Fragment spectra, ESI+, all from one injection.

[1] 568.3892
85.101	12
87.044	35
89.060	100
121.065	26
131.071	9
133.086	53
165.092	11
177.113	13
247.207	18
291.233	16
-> Low-mass fragments fit 165.092 C10H13O2+, 133.086 C6H13O3+, 131.071 C6H11O3+, 121.065 C8H9O+, 89.060 C4H9O2+, 87.044 C4H7O2+, 85.101 C6H13+. No formula scored well. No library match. RT = 10.5 min

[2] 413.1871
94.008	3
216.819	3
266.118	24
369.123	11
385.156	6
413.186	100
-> Losses from the precursor: C2H4 to 385.156. Candidate ion formulas, none certain: C23H26FN2O4+ 0.09. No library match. RT = 8.7 min

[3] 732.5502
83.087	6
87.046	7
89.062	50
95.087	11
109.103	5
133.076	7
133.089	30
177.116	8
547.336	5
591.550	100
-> Best ion formula, uncertain: C36H78NO13+. A better scan would help confirm this. RT = 9.5 min

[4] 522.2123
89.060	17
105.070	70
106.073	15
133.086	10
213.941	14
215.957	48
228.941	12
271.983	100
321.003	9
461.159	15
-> Low-mass fragments fit 133.086 C6H13O3+, 105.070 C8H9+, 89.060 C4H9O2+. Candidate ion formulas, none certain: C21H36N3O10S+ 0.33. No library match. RT = 10.1 min

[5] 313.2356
67.054	37	C5H7+
69.070	35	C5H9+
71.085	100	C5H11+
81.070	63	C6H9+
83.085	36	C6H11+
85.101	44	C6H13+
95.085	88	C7H11+
97.101	18	C7H13+
109.101	34	C8H13+
313.236	78	C16H34NaO4+ precursor
-> Tentatively 2-[2-(2-decoxyethoxy)ethoxy]ethanol, CCCCCCCCCCOCCOCCOCCO or a related isomer (C16H34O4, [M+Na]+). This ion alone may not settle the call. RT = 9.9 min

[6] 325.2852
69.070	24	C5H9+
81.070	16	C6H9+
86.096	36	C5H12N+
93.070	13	C7H9+
95.086	17	C7H11+
121.101	12	C9H13+
139.086	9	C7H11N2O+
167.107	16	C10H15O2+
265.181	18
325.286	100	C19H37N2O2+ precursor
-> Best ion formula, uncertain: C19H37N2O2+. RT = 9.0 min

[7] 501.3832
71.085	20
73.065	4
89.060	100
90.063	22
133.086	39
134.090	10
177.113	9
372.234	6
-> Ion C24H54NO9+, likely [M+NH4]+ of C24H50O9; structure open. The selected precursor is its M+1 isotope peak. RT = 9.3 min

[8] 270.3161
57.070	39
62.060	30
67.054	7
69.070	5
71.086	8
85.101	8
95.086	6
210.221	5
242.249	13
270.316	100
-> Ion formula C18H40N+; adduct and structure open. RT = 9.8 min

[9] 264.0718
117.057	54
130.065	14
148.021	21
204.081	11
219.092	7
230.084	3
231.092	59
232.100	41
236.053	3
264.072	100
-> Candidate ion formulas, none certain: C10H18NO3S2+ 0.33. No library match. RT = 9.1 min

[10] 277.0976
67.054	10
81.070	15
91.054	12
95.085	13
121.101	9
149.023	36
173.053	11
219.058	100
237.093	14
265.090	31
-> Ion formula C17H13N2O2+; adduct and structure open. A better scan would help confirm this. Much of the strong signal is not assigned to this ion. RT = 9.1 min

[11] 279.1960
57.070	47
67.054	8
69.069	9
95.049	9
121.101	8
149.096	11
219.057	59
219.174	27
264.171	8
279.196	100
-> Losses from the precursor: C2H4O2 to 219.174. Low-mass fragments fit 121.101 C9H13+, 69.069 C5H9+, 67.054 C5H7+, 57.070 C4H9+. No formula scored well. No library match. RT = 10.3 min

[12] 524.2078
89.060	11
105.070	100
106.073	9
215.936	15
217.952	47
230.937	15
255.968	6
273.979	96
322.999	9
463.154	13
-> Low-mass fragments fit 105.070 C8H9+, 89.060 C4H9O2+. No formula scored well. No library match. RT = 10.1 min

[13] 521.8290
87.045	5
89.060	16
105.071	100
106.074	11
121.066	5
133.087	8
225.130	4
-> Low-mass fragments fit 105.071 C8H9+, 89.060 C4H9O2+. No formula scored well. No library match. RT = 10.1 min

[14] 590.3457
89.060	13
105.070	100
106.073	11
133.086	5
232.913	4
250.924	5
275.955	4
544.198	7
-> Low-mass fragments fit 105.070 C8H9+, 89.060 C4H9O2+. No formula scored well. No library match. RT = 10.1 min

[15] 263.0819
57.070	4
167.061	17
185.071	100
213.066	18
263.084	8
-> Ion formula C16H11N2O2+; adduct and structure open. RT = 9.4 min

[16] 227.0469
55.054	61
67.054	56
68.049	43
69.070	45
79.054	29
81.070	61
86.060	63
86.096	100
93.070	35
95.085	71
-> Low-mass fragments fit 95.085 C7H11+, 93.070 C7H9+, 86.060 C4H8NO+, 81.070 C6H9+, 79.054 C6H7+, 69.070 C5H9+, 68.049 C4H6N+, 67.054 C5H7+, 55.054 C4H7+. No formula scored well. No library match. RT = 9.2 min

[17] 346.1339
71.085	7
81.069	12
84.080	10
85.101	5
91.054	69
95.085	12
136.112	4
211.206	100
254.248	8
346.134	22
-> Low-mass fragments fit 95.085 C7H11+, 91.054 C7H7+, 84.080 C5H10N+, 81.069 C6H9+, 71.085 C5H11+. No formula scored well. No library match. RT = 9.1 min

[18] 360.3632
91.054	100	C7H7+
268.300	39	C18H38N+ (loss of C7H8)
360.362	59	C25H46N+ precursor
-> [M]+ of C25H46N: Cetalkonium, CCCCCCCCCCCCCCCC[N+](C)(C)Cc1ccccc1, or an isomer much like it. RT = 10.1 min.
Structure candidates for C25H46N [M]+, most likely first: Cetalkonium, CCCCCCCCCCCCCCCC[N+](C)(C)Cc1ccccc1 (0.97) | not listed (0.03)

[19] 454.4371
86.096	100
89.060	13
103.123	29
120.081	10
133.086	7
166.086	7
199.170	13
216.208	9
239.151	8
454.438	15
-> Low-mass fragments fit 133.086 C6H13O3+, 120.081 C8H10N+, 103.123 C5H15N2+, 89.060 C4H9O2+, 86.096 C5H12N+. Candidate ion formulas, none certain: C27H56N3O2+ 0.44. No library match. RT = 9.8 min

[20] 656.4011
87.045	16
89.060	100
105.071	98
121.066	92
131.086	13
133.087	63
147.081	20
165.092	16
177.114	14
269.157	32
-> Low-mass fragments fit 105.071 C8H9+, 89.060 C4H9O2+, 87.045 C4H7O2+. No formula scored well. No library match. RT = 9.3 min

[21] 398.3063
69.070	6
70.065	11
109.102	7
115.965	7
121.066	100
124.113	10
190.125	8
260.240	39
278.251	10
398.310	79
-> Low-mass fragments fit 109.102 C8H13+, 70.065 C4H8N+, 69.070 C5H9+. No formula scored well. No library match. RT = 8.5 min

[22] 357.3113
84.081	100	C5H10N+
91.054	13	C7H7+
109.101	6	C8H13+
115.964	12
129.102	59	C6H13N2O+
130.086	42	C6H12NO2+
147.113	22	C6H15N2O2+
265.265	7	C17H33N2+ (loss of C3H8O3)
-> Ion C20H41N2O3+, likely [M+H]+ of C20H40N2O3; structure open. RT = 8.9 min.
Structure candidates for C20H40N2O3 [M+H]+, most likely first: N6-myristoyl lysine, CCCCCCCCCCCCCC(=O)NCCCCC(N)C(=O)O (0.13) | Lys-C14:0, CCCCCCCCCCCCCC(=O)NC(CCCCN)C(=O)O (0.13) | not listed (0.74)

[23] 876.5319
105.070	96	C8H9+
121.065	100	C8H9O+
131.070	12	C6H11O3+
131.086	18	C10H11+
133.086	77	C6H13O3+
147.081	28	C10H11O+
149.096	14	C10H13O+
177.112	20	C8H17O4+
269.155	36
876.536	15	C44H78NO16+ precursor
-> Ion C44H78NO16+, likely [M+NH4]+ of C44H74O16; structure open. RT = 9.3 min.
Structure candidates for C44H74O16 [M+NH4]+, most likely first: OCCOCCOCCOCCOCCOCCOCCOCCOCCOCCOCCOCCOCCOCCOCCOc1ccc(CCc2ccccc2)cc1 (in silico) (0.06) | CC(c1ccccc1)c1ccc(OCCOCCOCCOCCOCCOCCOCCOCCOCCOCCOCCOCCOCCOCCOCCO)cc1 (in silico) (0.04) | not listed (0.90)

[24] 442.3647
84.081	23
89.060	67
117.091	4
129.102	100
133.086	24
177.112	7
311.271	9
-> Low-mass fragments fit 133.086 C6H13O3+, 129.102 C6H13N2O+, 89.060 C4H9O2+, 84.081 C5H10N+. No formula scored well. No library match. RT = 8.8 min

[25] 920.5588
105.069	100	C8H9+
121.064	45	C8H9O+
131.070	8	C6H11O3+
131.085	12	C10H11+
133.085	56	C6H13O3+
147.080	14	C10H11O+
177.112	13	C8H17O4+
225.127	23	C16H17O+
269.154	32	C18H21O2+
920.560	15	C46H82NO17+ precursor
-> Best ion formula, uncertain: C46H82NO17+. RT = 10.1 min

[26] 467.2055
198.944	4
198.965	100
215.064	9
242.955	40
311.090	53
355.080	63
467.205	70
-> Candidate ion formulas, none certain: C19H35N2O9S+ 0.10. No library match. RT = 9.2 min

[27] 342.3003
73.028	100	C3H5O2+
83.906	6
89.060	7
116.070	13	C5H10NO2+
133.086	9
159.958	7
226.254	9	C15H32N+
298.277	17
331.156	7
-> Ion C20H40NO3+, likely [M+H]+ of C20H39NO3; structure open. A better scan would help confirm this. RT = 9.2 min

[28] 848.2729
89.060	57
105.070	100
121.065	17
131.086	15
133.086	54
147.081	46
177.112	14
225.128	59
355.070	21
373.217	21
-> Likely siloxane background ion. A better scan would help confirm this. RT = 10.2 min

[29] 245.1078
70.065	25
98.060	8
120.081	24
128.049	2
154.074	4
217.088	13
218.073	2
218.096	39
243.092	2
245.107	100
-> Ion C17H13N2+, likely [M+H]+ of C17H12N2; structure open. RT = 9.2 min

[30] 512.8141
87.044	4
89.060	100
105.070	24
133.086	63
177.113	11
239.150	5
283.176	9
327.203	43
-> Low-mass fragments fit 133.086 C6H13O3+, 105.070 C8H9+, 89.060 C4H9O2+. No formula scored well. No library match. RT = 10.2 min

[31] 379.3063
71.085	25	C5H11+
83.085	7	C6H11+
85.101	24	C6H13+
89.060	100	C4H9O2+
133.086	35	C6H13O3+
177.112	4	C8H17O4+
239.150	10	C10H23O6+
-> Tentatively 2-[2-[2-[2-(2-decoxyethoxy)ethoxy]ethoxy]ethoxy]ethanol, CCCCCCCCCCOCCOCCOCCOCCOCCO or a related isomer (C20H42O6, [M+H]+). RT = 10.0 min.
Structure candidates for C20H42O6 [M+H]+, most likely first: 2-[2-[2-[2-(2-decoxyethoxy)ethoxy]ethoxy]ethoxy]ethanol, CCCCCCCCCCOCCOCCOCCOCCOCCO (0.62) | CCCCCCC(C)CCOCCOCCOCCOCCOCCO (0.03) | not listed (0.35)

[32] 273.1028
167.060	20	C11H7N2+ (*c1nccc2c1[nH]c1ccccc12)
185.071	100	C11H9N2O+ (loss of C7H4)
213.066	10
273.103	21	C18H13N2O+ precursor
-> [M+H]+ of C18H12N2O, probably phenyl(9H-pyrido[3,4-b]indol-1-yl)methanone, O=C(c1ccccc1)c1nccc2c1[nH]c1ccccc12. RT = 9.7 min.
Structure candidates for C18H12N2O [M+H]+, most likely first: phenyl(9H-pyrido[3,4-b]indol-1-yl)methanone, O=C(c1ccccc1)c1nccc2c1[nH]c1ccccc12 (0.70) | not listed (0.30)

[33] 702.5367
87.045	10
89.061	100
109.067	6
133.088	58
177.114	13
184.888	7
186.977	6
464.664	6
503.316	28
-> Best ion formula, uncertain: C35H76NO12+. RT = 8.9 min

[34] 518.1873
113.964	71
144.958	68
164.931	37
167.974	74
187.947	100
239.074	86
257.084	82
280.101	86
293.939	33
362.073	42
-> Probably not a sample metabolite as such: iron adduct ion, FeC16H38N4O11+. RT = 9.2 min

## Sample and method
Organism or sample type: Escherichia coli
Instrument: Orbitrap ID-X
Preparation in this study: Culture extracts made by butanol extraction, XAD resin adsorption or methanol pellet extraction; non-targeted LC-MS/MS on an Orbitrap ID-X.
Medium: LB
Extract: methanol pellet extraction
Method: Orbitrap ID-X LC-MS/MS
Project: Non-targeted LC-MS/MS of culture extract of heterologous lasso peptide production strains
